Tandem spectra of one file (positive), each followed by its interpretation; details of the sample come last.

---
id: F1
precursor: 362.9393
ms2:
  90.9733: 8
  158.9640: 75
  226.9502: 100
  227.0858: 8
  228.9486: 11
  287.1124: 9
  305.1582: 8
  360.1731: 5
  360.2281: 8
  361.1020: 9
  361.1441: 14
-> Likely inorganic or metal-containing ion. Eluted at 729 s.

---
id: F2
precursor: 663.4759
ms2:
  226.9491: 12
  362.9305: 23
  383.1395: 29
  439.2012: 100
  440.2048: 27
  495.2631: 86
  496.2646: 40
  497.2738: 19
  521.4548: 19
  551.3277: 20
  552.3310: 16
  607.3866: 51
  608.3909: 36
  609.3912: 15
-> Ion formula probably C37H68NaO8+. The call may need more than this one scan. Much of the strong signal is not assigned to this ion. Eluted at 699 s.

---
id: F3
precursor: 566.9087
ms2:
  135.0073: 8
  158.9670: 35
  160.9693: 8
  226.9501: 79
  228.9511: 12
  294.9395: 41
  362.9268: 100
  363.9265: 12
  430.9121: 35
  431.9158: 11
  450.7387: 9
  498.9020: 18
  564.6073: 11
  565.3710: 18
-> Likely inorganic or metal-containing ion. Eluted at 708 s.

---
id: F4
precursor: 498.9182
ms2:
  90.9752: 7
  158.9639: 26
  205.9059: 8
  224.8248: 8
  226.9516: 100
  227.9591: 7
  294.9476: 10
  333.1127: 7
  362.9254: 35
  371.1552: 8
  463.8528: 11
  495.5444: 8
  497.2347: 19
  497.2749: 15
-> Likely inorganic or metal-containing ion. Eluted at 750 s.

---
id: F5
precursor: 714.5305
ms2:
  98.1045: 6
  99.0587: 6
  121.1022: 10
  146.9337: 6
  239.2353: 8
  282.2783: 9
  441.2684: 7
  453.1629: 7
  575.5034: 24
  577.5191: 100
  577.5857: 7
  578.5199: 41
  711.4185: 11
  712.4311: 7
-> Ion formula probably C43H72NO7+. Eluted at 462 s.
Peaks:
  282.2783 C18H36NO+
  575.5034 C37H67O4+
  577.5191 C37H69O4+

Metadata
Source: Pseudomonas
Acquired on: maXis
Preparation in this study: Bacterial cultures extracted with ethyl acetate or methanol; LC-MS on a maXis qTOF.
Extract: methanol
Data set: Pseudomonas Isolates HumanLung CF
